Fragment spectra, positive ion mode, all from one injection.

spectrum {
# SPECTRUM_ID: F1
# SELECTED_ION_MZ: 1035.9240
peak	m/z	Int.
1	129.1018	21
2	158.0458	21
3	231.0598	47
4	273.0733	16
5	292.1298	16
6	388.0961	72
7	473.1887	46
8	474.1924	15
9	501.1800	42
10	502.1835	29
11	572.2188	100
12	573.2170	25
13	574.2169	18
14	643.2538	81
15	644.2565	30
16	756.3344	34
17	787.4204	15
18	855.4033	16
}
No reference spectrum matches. No confident formula. RT = 4.8 min

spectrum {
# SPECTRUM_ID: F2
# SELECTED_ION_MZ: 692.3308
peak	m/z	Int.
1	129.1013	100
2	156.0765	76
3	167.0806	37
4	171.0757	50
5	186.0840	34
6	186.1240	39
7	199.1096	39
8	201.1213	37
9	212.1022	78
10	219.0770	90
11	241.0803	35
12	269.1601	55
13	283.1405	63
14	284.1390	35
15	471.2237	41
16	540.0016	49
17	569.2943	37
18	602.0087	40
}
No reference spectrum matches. No confident formula. Low-mass fragments fit 171.0757 C7H11N2O3+. RT = 5.0 min

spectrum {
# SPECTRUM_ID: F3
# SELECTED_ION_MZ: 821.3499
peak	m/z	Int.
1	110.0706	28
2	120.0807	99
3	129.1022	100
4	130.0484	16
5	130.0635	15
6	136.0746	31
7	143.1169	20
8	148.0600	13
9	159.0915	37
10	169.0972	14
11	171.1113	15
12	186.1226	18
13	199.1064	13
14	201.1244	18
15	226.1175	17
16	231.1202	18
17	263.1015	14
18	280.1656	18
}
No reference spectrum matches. No confident formula. Low-mass fragments fit 110.0706 C5H8N3+. Possible markers: 110.0706 (histidine immonium). RT = 5.9 min

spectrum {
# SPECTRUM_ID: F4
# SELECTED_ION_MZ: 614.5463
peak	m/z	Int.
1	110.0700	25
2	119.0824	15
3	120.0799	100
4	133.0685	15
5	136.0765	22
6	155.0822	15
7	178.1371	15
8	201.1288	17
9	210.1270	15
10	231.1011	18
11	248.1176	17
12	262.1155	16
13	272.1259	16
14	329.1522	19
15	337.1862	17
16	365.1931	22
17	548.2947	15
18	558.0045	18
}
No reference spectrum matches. No confident formula. Low-mass fragments fit 136.0765 C8H10NO+. Possible markers: 136.0765 (tyrosine immonium). RT = 5.8 min

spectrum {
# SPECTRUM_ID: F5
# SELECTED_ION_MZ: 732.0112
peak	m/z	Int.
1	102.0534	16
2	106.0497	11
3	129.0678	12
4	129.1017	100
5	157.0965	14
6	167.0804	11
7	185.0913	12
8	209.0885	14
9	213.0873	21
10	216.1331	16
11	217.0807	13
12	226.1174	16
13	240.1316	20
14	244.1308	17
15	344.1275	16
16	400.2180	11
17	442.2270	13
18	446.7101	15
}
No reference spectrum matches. No confident formula. Low-mass fragments fit 106.0497 C3H8NO3+. RT = 3.6 min

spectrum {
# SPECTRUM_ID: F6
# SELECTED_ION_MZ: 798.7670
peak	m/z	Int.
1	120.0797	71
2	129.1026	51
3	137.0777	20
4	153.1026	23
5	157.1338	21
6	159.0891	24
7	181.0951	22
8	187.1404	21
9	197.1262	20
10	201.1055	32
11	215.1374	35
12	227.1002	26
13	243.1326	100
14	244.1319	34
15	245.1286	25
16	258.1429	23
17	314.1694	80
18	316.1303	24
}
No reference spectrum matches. No confident formula. Low-mass fragments fit 157.1338 C8H17N2O+, 153.1026 C8H13N2O+. RT = 5.8 min

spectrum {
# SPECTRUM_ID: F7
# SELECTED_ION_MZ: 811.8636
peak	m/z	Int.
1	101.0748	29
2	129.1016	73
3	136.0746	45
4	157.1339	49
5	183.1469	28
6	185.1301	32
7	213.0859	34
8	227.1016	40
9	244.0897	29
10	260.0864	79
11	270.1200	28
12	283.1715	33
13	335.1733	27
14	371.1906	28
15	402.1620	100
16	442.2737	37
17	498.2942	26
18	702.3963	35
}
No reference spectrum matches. No confident formula. Low-mass fragments fit 157.1339 C8H17N2O+. RT = 5.0 min

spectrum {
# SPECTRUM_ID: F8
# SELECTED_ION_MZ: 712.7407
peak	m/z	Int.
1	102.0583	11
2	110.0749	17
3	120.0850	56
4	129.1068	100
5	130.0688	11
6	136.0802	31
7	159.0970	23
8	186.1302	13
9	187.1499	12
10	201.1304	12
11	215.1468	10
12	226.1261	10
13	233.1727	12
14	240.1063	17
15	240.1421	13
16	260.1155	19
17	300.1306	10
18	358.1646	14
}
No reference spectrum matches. No confident formula. RT = 5.3 min

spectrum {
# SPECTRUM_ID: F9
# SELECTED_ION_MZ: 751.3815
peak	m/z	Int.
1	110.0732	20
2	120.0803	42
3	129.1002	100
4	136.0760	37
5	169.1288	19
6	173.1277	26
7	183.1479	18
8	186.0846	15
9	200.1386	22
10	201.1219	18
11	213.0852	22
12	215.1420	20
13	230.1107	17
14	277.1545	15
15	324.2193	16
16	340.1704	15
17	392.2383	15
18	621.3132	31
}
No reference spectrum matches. No confident formula. Low-mass fragments fit 136.0760 C8H10NO+. Possible markers: 136.0760 (tyrosine immonium). RT = 5.7 min

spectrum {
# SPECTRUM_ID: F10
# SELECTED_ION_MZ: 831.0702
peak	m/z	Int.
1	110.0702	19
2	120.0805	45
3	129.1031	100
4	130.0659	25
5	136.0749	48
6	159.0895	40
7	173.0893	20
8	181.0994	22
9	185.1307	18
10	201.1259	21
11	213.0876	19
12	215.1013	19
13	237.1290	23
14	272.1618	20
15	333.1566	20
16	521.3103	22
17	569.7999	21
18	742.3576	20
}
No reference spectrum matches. No confident formula. Low-mass fragments fit 130.0659 C9H8N+. Possible markers: 130.0659 (indole methylene). RT = 5.7 min

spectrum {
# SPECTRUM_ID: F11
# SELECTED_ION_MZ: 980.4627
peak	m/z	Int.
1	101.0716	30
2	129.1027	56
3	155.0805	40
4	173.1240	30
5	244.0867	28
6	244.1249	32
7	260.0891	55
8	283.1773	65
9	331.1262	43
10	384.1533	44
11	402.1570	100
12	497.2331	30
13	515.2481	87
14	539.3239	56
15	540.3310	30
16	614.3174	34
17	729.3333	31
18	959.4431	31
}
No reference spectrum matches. No confident formula. Low-mass fragments fit 101.0716 C4H9N2O+. RT = 5.1 min

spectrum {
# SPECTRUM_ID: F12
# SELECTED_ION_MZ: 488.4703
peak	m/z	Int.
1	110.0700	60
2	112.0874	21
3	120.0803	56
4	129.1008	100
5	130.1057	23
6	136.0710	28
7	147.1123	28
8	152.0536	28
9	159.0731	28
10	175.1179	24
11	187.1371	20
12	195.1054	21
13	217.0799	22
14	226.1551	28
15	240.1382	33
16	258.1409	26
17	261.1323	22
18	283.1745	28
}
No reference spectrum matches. No confident formula. Low-mass fragments fit 147.1123 C6H15N2O2+. RT = 3.8 min

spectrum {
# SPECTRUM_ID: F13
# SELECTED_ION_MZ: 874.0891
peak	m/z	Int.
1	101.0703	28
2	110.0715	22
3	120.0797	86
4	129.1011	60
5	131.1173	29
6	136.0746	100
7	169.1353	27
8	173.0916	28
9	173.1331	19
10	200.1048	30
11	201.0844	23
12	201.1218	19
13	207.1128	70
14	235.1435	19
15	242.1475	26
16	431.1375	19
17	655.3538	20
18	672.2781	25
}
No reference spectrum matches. No confident formula. Low-mass fragments fit 173.1331 C13H17+, 101.0703 C4H9N2O+. RT = 5.4 min

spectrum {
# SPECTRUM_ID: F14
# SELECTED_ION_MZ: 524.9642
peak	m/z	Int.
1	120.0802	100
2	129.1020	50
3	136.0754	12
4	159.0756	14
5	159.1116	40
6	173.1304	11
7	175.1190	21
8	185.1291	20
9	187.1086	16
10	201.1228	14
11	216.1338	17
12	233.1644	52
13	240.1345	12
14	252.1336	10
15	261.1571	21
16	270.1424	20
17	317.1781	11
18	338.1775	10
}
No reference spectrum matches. No confident formula. Low-mass fragments fit 159.0756 C6H11N2O3+. RT = 4.4 min

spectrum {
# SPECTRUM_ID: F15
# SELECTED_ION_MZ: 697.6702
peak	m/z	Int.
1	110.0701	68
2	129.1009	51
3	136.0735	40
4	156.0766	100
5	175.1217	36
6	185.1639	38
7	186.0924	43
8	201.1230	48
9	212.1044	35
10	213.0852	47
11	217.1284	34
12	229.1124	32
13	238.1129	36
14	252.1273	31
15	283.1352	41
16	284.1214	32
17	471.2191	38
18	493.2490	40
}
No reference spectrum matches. No confident formula. RT = 4.9 min

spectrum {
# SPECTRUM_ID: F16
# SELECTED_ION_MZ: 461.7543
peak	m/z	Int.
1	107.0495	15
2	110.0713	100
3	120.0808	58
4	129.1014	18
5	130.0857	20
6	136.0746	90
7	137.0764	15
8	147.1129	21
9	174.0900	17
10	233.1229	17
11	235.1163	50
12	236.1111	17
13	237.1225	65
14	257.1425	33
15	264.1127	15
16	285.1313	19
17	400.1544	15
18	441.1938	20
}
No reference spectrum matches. No confident formula. Low-mass fragments fit 107.0495 C7H7O+. RT = 4.2 min

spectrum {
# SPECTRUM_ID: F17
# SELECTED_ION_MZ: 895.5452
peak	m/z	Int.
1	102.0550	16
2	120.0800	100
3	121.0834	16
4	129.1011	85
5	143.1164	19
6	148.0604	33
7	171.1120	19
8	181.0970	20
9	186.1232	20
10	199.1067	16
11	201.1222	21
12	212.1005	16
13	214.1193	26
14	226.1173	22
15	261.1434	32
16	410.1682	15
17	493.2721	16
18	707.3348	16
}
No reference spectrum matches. No confident formula. Low-mass fragments fit 102.0550 C4H8NO2+. RT = 5.9 min

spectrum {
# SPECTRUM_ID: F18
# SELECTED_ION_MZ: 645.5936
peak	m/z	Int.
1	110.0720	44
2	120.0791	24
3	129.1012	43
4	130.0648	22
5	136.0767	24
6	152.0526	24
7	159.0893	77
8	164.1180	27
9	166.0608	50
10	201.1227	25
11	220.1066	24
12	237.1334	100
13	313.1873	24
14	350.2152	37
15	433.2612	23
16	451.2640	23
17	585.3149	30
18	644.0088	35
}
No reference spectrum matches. No confident formula. Low-mass fragments fit 130.0648 C9H8N+. Possible markers: 130.0648 (indole methylene). RT = 4.9 min

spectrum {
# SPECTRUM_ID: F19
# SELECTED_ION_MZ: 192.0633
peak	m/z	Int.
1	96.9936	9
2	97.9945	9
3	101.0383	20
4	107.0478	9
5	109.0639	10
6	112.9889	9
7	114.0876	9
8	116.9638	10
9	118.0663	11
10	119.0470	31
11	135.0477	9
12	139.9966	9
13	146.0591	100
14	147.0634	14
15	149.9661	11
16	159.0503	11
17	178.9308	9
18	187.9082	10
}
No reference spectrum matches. No confident formula. Low-mass fragments fit 101.0383 C8H5+. RT = 1.2 min

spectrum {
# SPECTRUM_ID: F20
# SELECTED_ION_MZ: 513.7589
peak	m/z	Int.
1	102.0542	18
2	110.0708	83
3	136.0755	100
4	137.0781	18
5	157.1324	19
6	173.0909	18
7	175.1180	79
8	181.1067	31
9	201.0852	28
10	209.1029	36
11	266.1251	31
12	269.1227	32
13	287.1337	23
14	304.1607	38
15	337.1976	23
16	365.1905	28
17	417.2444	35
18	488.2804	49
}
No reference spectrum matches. No confident formula. Low-mass fragments fit 102.0542 C4H8NO2+. RT = 3.2 min

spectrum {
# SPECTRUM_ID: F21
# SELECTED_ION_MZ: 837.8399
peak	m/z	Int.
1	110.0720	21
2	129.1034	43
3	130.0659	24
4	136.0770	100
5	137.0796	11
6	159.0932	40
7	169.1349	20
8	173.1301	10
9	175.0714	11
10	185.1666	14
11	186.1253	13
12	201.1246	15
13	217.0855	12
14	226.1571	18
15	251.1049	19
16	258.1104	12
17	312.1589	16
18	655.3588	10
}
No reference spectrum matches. No confident formula. RT = 5.5 min

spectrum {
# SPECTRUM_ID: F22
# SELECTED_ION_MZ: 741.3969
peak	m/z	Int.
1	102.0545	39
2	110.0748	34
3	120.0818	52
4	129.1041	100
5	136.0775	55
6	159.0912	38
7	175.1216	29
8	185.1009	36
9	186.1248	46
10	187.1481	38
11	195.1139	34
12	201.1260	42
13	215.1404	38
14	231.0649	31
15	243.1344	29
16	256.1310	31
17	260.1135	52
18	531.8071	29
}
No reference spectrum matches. No confident formula. Low-mass fragments fit 159.0912 C10H11N2+, 102.0545 C4H8NO2+. Possible markers: 159.0912 (tryptophan immonium). RT = 5.2 min

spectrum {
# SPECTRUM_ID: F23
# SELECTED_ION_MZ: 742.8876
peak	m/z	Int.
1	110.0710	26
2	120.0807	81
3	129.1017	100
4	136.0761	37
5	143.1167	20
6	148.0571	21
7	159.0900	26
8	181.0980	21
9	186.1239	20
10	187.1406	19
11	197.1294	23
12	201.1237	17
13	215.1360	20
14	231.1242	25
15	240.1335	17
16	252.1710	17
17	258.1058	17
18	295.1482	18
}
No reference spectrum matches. No confident formula. Low-mass fragments fit 136.0761 C8H10NO+. Possible markers: 136.0761 (tyrosine immonium). RT = 5.9 min

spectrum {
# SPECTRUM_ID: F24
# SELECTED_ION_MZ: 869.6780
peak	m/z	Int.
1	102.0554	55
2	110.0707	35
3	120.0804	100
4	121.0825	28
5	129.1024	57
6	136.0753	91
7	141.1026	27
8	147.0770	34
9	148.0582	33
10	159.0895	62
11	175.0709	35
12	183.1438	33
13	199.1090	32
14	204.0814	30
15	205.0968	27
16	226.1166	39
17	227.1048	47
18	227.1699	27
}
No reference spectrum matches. No confident formula. Low-mass fragments fit 141.1026 C7H13N2O+, 102.0554 C4H8NO2+. RT = 5.9 min

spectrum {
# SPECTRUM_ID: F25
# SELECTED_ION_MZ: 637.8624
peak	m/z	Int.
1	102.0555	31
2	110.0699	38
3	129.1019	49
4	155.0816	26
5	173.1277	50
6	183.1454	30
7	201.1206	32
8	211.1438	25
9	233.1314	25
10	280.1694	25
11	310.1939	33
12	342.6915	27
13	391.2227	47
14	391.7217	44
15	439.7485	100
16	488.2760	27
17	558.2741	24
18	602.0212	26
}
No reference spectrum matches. No confident formula. Low-mass fragments fit 102.0555 C4H8NO2+. RT = 3.9 min

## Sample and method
Source: Homo sapiens
Instrument: maXis
Preparation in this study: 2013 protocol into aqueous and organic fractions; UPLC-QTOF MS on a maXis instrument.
Method: aqueous extract, maXis
Material: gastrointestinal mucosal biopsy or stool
Data set: Human dataset
